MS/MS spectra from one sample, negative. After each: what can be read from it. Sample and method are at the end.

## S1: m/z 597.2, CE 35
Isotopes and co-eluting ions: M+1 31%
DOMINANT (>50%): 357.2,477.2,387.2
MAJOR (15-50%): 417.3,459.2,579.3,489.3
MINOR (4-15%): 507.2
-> Composition C27H33O15-; not identified further. A better scan would help confirm this. Elutes at 42.0 min.

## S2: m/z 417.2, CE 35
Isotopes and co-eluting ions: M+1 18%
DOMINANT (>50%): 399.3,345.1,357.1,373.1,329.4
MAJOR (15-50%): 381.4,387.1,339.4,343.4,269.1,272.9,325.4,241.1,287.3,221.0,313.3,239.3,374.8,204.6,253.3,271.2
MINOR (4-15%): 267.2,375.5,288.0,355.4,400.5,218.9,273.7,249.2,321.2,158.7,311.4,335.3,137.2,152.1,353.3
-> Ion formula probably C19H29O10-. A better scan would help confirm this. Elutes at 42.0 min.

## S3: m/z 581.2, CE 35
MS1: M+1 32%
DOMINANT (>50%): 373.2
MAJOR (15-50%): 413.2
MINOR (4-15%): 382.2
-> Ion formula probably C27H33O14-. A better scan would help confirm this. Elutes at 42.0 min.

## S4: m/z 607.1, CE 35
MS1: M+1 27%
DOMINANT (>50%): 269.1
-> Ion formula probably C27H27O16-. A better scan would help confirm this. Elutes at 42.0 min.

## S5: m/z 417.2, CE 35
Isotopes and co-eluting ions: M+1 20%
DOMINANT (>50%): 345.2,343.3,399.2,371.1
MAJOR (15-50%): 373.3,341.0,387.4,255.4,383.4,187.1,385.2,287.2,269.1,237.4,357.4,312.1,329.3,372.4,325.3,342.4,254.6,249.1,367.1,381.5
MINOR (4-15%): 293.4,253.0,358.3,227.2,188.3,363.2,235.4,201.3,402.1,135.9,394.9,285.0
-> Ion formula probably C19H29O10-. A better scan would help confirm this. Elutes at 42.0 min.

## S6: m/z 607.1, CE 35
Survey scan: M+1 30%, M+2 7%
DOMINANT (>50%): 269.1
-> Ion formula probably C27H27O16-. A better scan would help confirm this. (p = 0.82). Elutes at 42.1 min.

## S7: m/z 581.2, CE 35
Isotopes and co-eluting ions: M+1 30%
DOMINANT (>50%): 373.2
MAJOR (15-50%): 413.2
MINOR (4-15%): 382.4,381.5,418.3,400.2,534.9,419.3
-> Ion formula probably C27H33O14-. A better scan would help confirm this. Elutes at 42.1 min.

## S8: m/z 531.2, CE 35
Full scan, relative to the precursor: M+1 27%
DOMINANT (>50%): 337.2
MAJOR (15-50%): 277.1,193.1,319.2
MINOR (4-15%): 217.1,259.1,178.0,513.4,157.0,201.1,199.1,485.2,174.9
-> Ion formula probably C21H30F3O12-. Another ion of the same compound would help confirm this. Elutes at 42.1 min.

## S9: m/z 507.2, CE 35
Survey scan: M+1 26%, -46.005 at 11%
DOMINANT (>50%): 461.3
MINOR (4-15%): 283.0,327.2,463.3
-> Composition C22H35O13-; not identified further. A better scan would help confirm this. Elutes at 42.1 min.

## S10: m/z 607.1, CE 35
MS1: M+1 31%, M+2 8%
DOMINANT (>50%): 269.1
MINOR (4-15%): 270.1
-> Ion formula probably C27H27O16-. A better scan would help confirm this. (p = 0.82). Elutes at 42.2 min.

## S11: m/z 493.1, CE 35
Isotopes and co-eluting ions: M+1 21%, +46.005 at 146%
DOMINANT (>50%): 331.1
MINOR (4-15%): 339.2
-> Ion formula probably C23H25O12-. Another ion of the same compound would help confirm this. Elutes at 42.2 min.

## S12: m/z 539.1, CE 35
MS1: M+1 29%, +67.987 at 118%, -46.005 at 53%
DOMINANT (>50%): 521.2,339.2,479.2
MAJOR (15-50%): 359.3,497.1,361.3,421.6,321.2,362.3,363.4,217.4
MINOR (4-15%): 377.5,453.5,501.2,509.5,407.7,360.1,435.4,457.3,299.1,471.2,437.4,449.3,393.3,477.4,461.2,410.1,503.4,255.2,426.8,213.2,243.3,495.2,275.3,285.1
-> Ion formula probably C24H27O14-. A better scan would help confirm this. Elutes at 42.3 min.

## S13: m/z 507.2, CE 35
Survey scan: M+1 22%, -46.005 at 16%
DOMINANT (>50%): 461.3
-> Ion formula probably C22H35O13-. A better scan would help confirm this. Elutes at 42.3 min.

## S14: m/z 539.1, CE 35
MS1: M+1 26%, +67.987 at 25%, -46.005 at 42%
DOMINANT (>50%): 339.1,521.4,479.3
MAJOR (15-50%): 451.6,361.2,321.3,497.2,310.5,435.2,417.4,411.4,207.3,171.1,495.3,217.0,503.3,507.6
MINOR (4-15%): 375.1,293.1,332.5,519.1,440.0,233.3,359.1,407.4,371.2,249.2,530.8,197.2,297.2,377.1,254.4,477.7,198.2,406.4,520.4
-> Ion formula probably C24H27O14-. A better scan would help confirm this. Elutes at 42.3 min.

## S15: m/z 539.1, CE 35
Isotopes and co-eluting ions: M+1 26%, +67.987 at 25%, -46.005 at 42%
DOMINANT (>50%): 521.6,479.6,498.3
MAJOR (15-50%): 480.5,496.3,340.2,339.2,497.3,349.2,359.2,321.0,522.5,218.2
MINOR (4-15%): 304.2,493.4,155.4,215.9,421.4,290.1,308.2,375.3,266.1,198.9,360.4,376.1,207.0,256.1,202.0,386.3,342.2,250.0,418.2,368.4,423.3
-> Ion formula probably C24H27O14-. A better scan would help confirm this. Elutes at 42.3 min.

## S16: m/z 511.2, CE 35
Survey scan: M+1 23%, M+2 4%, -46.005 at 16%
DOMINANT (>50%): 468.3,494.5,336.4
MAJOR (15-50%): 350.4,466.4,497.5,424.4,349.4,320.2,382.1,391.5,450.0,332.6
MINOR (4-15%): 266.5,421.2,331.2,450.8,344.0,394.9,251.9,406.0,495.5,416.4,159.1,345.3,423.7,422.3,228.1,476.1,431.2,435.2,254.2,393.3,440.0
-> Ion formula probably C22H39O13-. A better scan would help confirm this. Elutes at 42.4 min.

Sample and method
Listed for the study as a whole: Petroselinum crispum, blank sample
MS platform: LTQ-FT (Thermo Fisher Scientific)
Sample metadata: treatment: cultivation shelf grown; cultivar: Paramount; organism: Petroselinum crispum; tissue: root
Data set: LC-MS analysis of parsley
